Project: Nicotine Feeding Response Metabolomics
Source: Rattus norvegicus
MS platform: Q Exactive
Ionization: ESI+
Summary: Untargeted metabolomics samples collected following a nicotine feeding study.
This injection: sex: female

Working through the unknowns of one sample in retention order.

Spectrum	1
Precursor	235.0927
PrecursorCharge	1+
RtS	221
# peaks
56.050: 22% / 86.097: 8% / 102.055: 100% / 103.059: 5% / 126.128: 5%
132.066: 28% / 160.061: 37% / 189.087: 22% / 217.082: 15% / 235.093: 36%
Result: Likely Ethylenediaminetriacetic acid, O=C(O)CNCCN(CC(=O)O)CC(=O)O (C8H14N2O6, [M+H]+). Confidence 0.71.
Chance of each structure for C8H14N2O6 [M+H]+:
  Ethylenediaminetriacetic acid, O=C(O)CNCCN(CC(=O)O)CC(=O)O: 0.71
  other: 0.29
Peaks:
  m/z 56.050 C3H6N+
  m/z 86.097 C5H12N+
  m/z 102.055 C4H8NO2+ (*CCNCC(=O)O)
  m/z 132.066 C5H10NO3+
  m/z 160.061 C6H10NO4+ (*CCN(CC(=O)O)CC(=O)O)
  m/z 189.087 C7H13N2O4+ (loss of CH2O2)
  m/z 217.082 C8H13N2O5+ (loss of H2O)
  m/z 235.093 C8H15N2O6+ (precursor)

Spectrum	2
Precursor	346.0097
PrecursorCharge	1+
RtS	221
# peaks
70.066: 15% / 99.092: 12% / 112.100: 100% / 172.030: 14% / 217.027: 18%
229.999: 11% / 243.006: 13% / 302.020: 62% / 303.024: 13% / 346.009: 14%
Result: Neutral losses: CO2 to 302.020. Fragments with one fitting formula: 99.092 C5H11N2+, 70.066 C4H8N+.

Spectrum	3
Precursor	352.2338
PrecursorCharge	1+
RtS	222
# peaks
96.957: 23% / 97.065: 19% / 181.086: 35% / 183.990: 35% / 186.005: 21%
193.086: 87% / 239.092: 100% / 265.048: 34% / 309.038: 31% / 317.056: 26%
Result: Tentative composition C16H34NO7+. The call may need more than this one scan. Much of the strong signal is not assigned to this ion.

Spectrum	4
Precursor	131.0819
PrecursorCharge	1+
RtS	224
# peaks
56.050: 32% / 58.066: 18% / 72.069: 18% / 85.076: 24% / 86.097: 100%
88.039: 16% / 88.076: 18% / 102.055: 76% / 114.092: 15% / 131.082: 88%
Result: Ion C5H11N2O2+, likely [M+H]+ of C5H10N2O2; structure open. Confidence 0.87.
Chance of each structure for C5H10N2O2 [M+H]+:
  2-imidazolidin-1-ylacetic acid, O=C(O)CN1CCNC1: 0.26
  other: 0.74
Peaks:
  m/z 56.050 C3H6N+ (loss of C2H5NO2)
  m/z 58.066 C3H8N+ (loss of C2H3NO2)
  m/z 85.076 C4H9N2+ (loss of CH2O2)
  m/z 88.039 C3H6NO2+ (loss of C2H5N)
  m/z 88.076 C4H10NO+ (loss of HNCO)
  m/z 102.055 C4H8NO2+ (loss of CH3N)
  m/z 131.082 C5H11N2O2+ (precursor)

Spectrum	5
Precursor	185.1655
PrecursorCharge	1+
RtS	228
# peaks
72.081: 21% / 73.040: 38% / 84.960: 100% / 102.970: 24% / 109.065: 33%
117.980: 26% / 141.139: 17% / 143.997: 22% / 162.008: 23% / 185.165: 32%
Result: Tentative composition C10H21N2O+. The call may need more than this one scan. Much of the strong signal is not assigned to this ion.

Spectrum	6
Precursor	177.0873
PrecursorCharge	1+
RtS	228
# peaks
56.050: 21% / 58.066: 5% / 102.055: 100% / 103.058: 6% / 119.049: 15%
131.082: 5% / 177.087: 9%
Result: Likely Ethylenediaminediacetic acid, O=C(O)CNCCNCC(=O)O (C6H12N2O4, [M+H]+). Likely class: Carboxylic acids and derivatives. Confidence 0.72.
Chance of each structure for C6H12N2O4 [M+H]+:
  Ethylenediaminediacetic acid, O=C(O)CNCCNCC(=O)O: 0.72
  2-[2-aminoethyl(carboxymethyl)amino]acetic acid, NCCN(CC(=O)O)CC(=O)O: 0.11
  other: 0.17
Peaks:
  m/z 56.050 C3H6N+
  m/z 58.066 C3H8N+
  m/z 102.055 C4H8NO2+ (*CCNCC(=O)O)
  m/z 131.082 C5H11N2O2+ (loss of CH2O2)
  m/z 177.087 C6H13N2O4+ (precursor)

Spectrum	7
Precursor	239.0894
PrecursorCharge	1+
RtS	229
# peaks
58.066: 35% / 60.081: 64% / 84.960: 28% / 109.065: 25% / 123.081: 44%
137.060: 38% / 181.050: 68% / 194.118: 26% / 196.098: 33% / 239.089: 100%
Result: The ion is C10H16NaO5+. Another ion of the same compound would help confirm this.

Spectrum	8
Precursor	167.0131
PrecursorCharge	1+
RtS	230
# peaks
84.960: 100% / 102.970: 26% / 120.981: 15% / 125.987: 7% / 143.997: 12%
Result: Likely inorganic or metal-containing ion. Confidence 0.80.
